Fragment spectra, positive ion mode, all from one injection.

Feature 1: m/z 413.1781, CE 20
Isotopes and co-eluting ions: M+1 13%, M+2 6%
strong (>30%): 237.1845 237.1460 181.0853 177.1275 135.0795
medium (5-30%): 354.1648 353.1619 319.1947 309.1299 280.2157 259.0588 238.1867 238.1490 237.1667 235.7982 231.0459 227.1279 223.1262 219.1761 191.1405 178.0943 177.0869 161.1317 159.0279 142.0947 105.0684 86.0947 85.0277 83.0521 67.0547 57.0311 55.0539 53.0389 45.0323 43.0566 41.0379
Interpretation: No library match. Formula: undetermined. Mass differences fit C6H8O6 to 237.1460. By mass alone: 161.1317 C12H17+, 85.0277 C4H5O2+, 55.0539 C4H7+, 53.0389 C4H5+, 41.0379 C3H5+. It comes off at 9.8 min.

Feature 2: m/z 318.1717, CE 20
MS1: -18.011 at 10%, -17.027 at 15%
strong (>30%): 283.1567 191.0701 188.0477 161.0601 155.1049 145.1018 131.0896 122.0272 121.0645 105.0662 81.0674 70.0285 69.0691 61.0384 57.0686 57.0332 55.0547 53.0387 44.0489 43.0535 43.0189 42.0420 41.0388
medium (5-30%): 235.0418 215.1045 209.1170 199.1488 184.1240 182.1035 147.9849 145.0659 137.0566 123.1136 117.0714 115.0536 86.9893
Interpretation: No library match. Formula: undetermined. By mass alone: 121.0645 C8H9O+, 115.0536 C9H7+, 70.0285 C3H4NO+, 69.0691 C5H9+, 57.0332 C3H5O+, 53.0387 C4H5+, 44.0489 C2H6N+, 43.0535 C3H7+, 41.0388 C3H5+. It comes off at 9.8 min.

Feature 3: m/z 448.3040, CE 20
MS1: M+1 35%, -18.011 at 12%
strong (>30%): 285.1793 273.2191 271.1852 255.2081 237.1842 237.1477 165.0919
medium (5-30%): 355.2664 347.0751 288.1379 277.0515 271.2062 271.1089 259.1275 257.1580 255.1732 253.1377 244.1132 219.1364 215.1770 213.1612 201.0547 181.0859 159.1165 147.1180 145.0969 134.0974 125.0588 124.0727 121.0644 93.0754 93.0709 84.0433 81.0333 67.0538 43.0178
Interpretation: Ion formula C26H42NO5+; adduct and structure open. It comes off at 9.8 min.

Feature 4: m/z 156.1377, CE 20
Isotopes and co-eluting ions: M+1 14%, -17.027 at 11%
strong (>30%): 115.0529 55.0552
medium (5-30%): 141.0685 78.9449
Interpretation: Ion formula C9H18NO+; adduct and structure open. It comes off at 9.8 min.

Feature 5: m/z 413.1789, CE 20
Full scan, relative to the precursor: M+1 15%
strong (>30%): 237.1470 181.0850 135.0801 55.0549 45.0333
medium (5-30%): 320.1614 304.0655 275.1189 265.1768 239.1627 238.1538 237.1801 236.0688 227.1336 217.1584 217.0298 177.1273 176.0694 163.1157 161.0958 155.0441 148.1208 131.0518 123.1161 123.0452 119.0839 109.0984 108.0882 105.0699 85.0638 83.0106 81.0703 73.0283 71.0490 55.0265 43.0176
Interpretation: Tentative composition C20H29O9+. This spectrum alone may not be enough to confirm it. Confidence 0.66. It comes off at 9.8 min.
Fragment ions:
  m/z 43.0176 C2H3O+
  m/z 45.0333 C2H5O+
  m/z 55.0549 C4H7+
  m/z 71.0490 C4H7O+
  m/z 73.0283 C3H5O2+
  m/z 81.0703 C6H9+
  m/z 85.0638 C5H9O+
  m/z 105.0699 C8H9+
  m/z 123.1161 C9H15+
  m/z 135.0801 C9H11O+
  m/z 161.0958 C11H13O+
  m/z 177.1273 C12H17O+
  m/z 181.0850 C10H13O3+
  m/z 217.1584 C15H21O+
  m/z 237.1470 C14H21O3+
  m/z 239.1627 C14H23O3+
  m/z 320.1614 C18H24O5+•

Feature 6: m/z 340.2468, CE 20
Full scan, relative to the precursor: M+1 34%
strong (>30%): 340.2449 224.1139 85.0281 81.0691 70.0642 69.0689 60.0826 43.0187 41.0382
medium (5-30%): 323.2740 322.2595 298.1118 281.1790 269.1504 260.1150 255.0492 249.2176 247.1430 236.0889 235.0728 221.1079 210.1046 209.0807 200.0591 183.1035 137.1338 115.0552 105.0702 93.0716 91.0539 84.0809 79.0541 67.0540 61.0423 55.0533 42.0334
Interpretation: Tentatively the lipid CAR 12:2 (C19H33NO4, [M+H]+). It comes off at 9.8 min.

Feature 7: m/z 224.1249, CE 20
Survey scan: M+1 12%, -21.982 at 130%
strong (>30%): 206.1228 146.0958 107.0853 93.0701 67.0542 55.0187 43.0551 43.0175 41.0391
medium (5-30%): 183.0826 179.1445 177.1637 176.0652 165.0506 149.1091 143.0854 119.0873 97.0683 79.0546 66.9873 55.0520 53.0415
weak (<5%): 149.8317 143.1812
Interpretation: Tentative composition C10H19NNaO3+. This ion alone may not settle the call. It comes off at 9.8 min.

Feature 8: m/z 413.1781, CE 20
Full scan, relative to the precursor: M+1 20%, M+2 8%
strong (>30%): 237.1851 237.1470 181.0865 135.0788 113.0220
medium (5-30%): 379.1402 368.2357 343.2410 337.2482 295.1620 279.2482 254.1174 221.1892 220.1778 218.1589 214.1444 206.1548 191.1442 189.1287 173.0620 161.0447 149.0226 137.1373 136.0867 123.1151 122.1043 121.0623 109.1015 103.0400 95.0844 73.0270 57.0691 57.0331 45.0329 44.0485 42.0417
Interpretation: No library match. Formula: undetermined. Mass differences fit C6H8O6 to 237.1470. By mass alone: 136.0867 C7H10N3+, 57.0691 C4H9+, 57.0331 C3H5O+, 45.0329 C2H5O+. It comes off at 9.8 min.

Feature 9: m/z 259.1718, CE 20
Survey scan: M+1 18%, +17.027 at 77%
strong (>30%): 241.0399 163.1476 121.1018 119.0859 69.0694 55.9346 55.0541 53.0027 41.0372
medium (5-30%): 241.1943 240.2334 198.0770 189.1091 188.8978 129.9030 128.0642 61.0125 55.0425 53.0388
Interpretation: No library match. Formula: undetermined. By mass alone: 69.0694 C5H9+, 55.0541 C4H7+, 53.0388 C4H5+. It comes off at 9.8 min.

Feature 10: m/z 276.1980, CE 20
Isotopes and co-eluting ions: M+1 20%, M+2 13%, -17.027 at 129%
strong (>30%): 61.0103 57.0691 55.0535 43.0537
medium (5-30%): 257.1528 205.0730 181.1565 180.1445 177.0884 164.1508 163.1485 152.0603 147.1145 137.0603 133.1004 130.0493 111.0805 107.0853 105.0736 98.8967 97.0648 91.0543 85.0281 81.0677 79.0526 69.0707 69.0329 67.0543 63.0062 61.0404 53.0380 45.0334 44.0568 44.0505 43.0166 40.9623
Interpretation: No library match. Formula candidates: C14H30NO2S+ (score 0.60, explains 65%). The first would be C14H29NO2S as [M+H]+. Assuming C14H30NO2S+: fragments: 133.1004 C10H13+, 111.0805 C7H11O+, 107.0853 C8H11+, 105.0736 C5H13S+, 97.0648 C6H9O+, 91.0543 C7H7+, 85.0281 C4H5O2+, 69.0329 C4H5O+, 67.0543 C5H7+, 61.0103 C2H5S+, 57.0691 C4H9+, 55.0535 C4H7+, 53.0380 C4H5+, 45.0334 C2H5O+, 43.0537 C3H7+. It comes off at 9.8 min.

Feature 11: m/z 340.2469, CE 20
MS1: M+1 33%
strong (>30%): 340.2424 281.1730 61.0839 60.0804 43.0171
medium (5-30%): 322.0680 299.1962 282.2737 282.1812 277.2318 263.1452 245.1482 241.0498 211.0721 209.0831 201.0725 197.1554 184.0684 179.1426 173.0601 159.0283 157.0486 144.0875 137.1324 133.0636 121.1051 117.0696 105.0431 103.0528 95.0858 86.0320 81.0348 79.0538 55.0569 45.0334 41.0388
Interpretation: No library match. Formula: undetermined. Mass differences fit C3H9N to 281.1730. By mass alone: 137.1324 C10H17+, 117.0696 C9H9+, 79.0538 C6H7+, 60.0804 C3H10N+, 45.0334 C2H5O+, 43.0171 C2H3O+, 41.0388 C3H5+. It comes off at 9.8 min.

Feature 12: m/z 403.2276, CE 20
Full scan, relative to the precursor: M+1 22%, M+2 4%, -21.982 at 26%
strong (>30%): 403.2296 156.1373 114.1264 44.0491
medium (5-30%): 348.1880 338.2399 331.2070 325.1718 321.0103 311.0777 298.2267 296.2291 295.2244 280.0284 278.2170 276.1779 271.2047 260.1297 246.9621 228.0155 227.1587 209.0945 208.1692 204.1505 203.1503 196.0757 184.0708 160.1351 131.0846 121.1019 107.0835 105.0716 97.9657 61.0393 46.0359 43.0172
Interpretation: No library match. Formula: undetermined. By mass alone: 156.1373 C9H18NO+, 131.0846 C10H11+, 44.0491 C2H6N+, 43.0172 C2H3O+. It comes off at 9.8 min.

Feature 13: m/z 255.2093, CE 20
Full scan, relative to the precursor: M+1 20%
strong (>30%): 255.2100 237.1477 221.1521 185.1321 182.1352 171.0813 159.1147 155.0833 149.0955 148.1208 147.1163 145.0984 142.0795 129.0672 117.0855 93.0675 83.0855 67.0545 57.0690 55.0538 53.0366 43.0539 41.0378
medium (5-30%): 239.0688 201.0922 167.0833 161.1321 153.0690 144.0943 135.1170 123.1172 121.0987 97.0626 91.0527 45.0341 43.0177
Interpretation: Tentative composition C19H27+. Possibly formed in the source. Much of the strong signal is not assigned to this ion. It comes off at 9.9 min.

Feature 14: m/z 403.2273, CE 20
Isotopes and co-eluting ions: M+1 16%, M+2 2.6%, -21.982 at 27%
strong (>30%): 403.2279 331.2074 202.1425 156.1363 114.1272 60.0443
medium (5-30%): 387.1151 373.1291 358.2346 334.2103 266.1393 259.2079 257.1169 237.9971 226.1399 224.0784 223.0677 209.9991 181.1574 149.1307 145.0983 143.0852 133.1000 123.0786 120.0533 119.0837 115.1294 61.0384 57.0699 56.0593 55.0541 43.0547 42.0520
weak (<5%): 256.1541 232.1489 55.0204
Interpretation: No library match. Formula: undetermined. By mass alone: 143.0852 C11H11+, 114.1272 C7H16N+, 60.0443 C2H6NO+, 57.0699 C4H9+, 55.0541 C4H7+. It comes off at 9.9 min.

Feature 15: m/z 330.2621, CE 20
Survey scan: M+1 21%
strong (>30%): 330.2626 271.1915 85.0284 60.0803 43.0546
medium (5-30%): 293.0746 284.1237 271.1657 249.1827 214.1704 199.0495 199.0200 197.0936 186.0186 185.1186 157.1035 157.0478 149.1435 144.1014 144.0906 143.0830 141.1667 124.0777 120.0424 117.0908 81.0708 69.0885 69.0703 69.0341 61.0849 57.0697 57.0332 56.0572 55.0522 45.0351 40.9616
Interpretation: Likely the lipid CAR 11:0 (C18H35NO4, [M+H]+). Confidence 0.74. It comes off at 9.9 min.
Fragment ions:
  m/z 43.0546 C3H7+
  m/z 57.0332 C3H5O+
  m/z 57.0697 C4H9+
  m/z 60.0803 C3H10N+
  m/z 69.0341 C4H5O+
  m/z 69.0703 C5H9+
  m/z 85.0284 C4H5O2+
  m/z 117.0908 C6H13O2+
  m/z 144.1014 C7H14NO2+
  m/z 330.2626 C18H36NO4+ (precursor)

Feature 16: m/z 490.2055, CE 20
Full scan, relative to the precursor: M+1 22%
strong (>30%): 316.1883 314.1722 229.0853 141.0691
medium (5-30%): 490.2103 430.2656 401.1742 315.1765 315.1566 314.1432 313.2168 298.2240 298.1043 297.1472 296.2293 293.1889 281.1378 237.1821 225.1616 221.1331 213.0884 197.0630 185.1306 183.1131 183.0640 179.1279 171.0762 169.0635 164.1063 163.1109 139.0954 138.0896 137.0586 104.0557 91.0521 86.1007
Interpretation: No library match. Formula: undetermined. By mass alone: 171.0762 C7H11N2O3+, 164.1063 C10H14NO+, 163.1109 C11H15O+, 141.0691 C11H9+. It comes off at 9.9 min.

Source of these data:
Sample origin: Homo sapiens
Instrument: Bruker TIMS tof MS
Preparation in this study: Urine centrifuged, passed through 10 kDa FASP membrane (filtrate and residue collected) or left untreated, water-diluted; reversed-phase C18 LC, Bruker timsTOF/QTOF, positive mode, auto-MS/MS.
Sample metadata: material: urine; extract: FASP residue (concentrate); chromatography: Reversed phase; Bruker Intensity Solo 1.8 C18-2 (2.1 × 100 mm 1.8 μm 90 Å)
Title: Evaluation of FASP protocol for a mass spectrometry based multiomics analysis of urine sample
